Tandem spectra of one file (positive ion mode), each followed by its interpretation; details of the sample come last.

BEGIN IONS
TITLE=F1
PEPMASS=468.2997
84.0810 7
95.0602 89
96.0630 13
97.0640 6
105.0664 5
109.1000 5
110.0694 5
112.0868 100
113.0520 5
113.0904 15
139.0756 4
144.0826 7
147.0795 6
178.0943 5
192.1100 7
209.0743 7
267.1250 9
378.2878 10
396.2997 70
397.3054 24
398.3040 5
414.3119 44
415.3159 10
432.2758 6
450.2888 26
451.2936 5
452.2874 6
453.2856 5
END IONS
Neutral losses: H2O to 450.2888. Fragments with one fitting formula: 112.0868 C5H10N3+, 95.0602 C5H7N2+, 84.0810 C5H10N+. Elutes at 5.3 min.

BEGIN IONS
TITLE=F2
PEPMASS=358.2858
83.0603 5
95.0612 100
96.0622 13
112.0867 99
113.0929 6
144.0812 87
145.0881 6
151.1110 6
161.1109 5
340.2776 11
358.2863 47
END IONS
Best ion formula, uncertain: C22H36N3O+. This ion alone may not settle the call. (p = 0.81). Elutes at 5.3 min.
Peak formulas, by exact mass: 358.2863: C22H36N3O+ (precursor); 151.1110: C10H15O+; 112.0867: C5H10N3+; 95.0612: C5H7N2+; 83.0603: C4H7N2+

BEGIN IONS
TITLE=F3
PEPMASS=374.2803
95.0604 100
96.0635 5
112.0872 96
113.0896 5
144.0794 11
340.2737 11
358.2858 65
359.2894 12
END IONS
Fragments with one fitting formula: 112.0872 C5H10N3+, 95.0604 C5H7N2+. Formula candidates: C22H36N3O2+, score 0.44. Elutes at 5.5 min.

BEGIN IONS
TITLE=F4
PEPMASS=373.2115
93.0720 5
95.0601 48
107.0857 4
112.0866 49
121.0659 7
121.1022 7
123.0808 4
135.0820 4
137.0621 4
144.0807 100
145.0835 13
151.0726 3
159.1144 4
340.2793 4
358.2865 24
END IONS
Fragments with one fitting formula: 112.0866 C5H10N3+, 95.0601 C5H7N2+. Elutes at 5.5 min.

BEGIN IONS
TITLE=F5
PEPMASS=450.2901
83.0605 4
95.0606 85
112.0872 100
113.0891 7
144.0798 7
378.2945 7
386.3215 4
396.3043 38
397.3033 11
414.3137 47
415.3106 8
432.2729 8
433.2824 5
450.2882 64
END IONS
Neutral losses: HCl to 414.3137. Fragments with one fitting formula: 112.0872 C5H10N3+, 95.0606 C5H7N2+. Elutes at 5.7 min.

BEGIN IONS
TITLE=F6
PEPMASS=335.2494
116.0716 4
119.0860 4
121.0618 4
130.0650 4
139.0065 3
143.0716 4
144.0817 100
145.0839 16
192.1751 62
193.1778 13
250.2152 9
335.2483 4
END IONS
Best ion formula, uncertain: C23H31N2+. (p = 0.71). Elutes at 5.8 min.
Peak formulas, by exact mass: 335.2483: C23H31N2+ (precursor); 192.1751: C13H22N+; 119.0860: C9H11+

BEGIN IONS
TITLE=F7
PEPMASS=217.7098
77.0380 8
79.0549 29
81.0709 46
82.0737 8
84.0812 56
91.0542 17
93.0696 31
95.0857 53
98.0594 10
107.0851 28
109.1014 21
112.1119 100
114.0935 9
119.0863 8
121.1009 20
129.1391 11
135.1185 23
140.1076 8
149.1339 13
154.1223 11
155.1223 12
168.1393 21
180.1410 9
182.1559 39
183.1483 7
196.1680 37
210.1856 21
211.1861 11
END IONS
Unknown. Elutes at 5.8 min.

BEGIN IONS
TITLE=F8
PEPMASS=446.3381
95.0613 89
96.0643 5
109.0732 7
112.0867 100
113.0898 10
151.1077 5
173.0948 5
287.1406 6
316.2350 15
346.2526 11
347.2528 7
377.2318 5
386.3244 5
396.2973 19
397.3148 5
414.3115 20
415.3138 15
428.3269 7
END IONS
Likely formula C26H43N3O3 ([M+H]+, ion C26H44N3O3+). (p = 0.84). Elutes at 5.9 min.
Peak formulas, by exact mass: 428.3269: C26H42N3O2+ (H2O lost); 414.3115: C25H40N3O2+ (CH4O lost); 346.2526: C25H32N+; 151.1077: C5H15N2O3+; 112.0867: C5H10N3+; 95.0613: C5H7N2+

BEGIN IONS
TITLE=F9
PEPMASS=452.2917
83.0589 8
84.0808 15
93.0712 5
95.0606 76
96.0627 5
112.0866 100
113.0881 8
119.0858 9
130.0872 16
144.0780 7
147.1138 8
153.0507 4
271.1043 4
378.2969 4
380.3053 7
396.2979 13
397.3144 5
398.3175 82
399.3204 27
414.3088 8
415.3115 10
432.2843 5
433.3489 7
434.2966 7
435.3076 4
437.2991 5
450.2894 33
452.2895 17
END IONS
Best ion formula, uncertain: C27H38N3O3+. (p = 0.76). Elutes at 5.9 min.
Peak formulas, by exact mass: 452.2895: C27H38N3O3+ (precursor); 380.3053: C25H38N3+ (C2O3 lost); 147.1138: C6H15N2O2+; 130.0872: C6H12NO2+; 119.0858: C9H11+; 112.0866: C5H10N3+; 95.0606: C5H7N2+; 84.0808: C5H10N+

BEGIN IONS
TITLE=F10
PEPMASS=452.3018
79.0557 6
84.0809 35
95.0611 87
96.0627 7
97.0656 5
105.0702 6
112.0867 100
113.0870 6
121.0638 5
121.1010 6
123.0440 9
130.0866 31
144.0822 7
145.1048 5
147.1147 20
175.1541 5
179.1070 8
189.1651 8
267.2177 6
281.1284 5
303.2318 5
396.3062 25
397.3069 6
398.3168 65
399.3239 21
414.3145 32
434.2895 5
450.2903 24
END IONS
Fragments with one fitting formula: 130.0866 C6H12NO2+, 123.0440 C7H7O2+, 121.1010 C9H13+, 112.0867 C5H10N3+, 105.0702 C8H9+, 84.0809 C5H10N+. Commonly read as 84.0809 (lysine or pipecolate immonium), though other structures fit. Elutes at 6.0 min.

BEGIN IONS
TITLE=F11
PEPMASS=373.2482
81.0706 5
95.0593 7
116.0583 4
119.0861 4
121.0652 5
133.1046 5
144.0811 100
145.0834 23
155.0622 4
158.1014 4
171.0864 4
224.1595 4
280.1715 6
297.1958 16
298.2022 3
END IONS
Formula candidates: C22H33N2O3+, score 0.16. Elutes at 6.0 min.

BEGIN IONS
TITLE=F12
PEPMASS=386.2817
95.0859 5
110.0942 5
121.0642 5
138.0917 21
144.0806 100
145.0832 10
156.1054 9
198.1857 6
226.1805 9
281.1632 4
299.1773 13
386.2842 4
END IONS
Fragments with one fitting formula: 138.0917 C8H12NO+. Formula candidates: C21H41NO3P+, score 0.28; C23H36N3O2+, score 0.10. Elutes at 6.0 min.

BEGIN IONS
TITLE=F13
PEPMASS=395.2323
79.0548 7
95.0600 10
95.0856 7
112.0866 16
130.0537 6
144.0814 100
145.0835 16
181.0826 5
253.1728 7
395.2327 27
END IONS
Fragments with one fitting formula: 112.0866 C5H10N3+, 95.0856 C7H11+, 95.0600 C5H7N2+, 79.0548 C6H7+. Elutes at 6.0 min.

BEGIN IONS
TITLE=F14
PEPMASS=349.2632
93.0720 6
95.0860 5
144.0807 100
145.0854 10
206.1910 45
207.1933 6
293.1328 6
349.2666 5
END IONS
Formula candidates: C24H33N2+, score 0.24. Elutes at 6.1 min.

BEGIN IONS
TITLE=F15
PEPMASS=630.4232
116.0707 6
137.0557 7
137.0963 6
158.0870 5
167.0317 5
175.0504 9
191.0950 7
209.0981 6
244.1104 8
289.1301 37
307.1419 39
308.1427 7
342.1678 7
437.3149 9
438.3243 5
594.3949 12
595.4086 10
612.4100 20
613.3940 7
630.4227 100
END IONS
Best ion formula, uncertain: C34H56N5O6+. (p = 0.63). Elutes at 6.1 min.
Peak formulas, by exact mass: 630.4227: C34H56N5O6+ (precursor); 595.4086: C34H53N5O4+•; 438.3243: C26H40N5O+; 342.1678: C18H22N4O3+•; 289.1301: C14H17N4O3+; 244.1104: C15H16O3+•; 191.0950: C11H13NO2+•; 175.0504: C9H7N2O2+; 167.0317: C6H5N3O3+•; 137.0963: C9H13O+; 137.0557: C3H9N2O4+; 116.0707: C5H10NO2+

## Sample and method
Acquired on: maXis
This injection: method: LC-MS/MS positive mode, maXis Q-ToF; run type: standard; material: synthetic N-acyl amide mixture from C20:3 fatty acid
Title: Synthetic mixtures of acyl amides
Tags: acyl amides, lipid
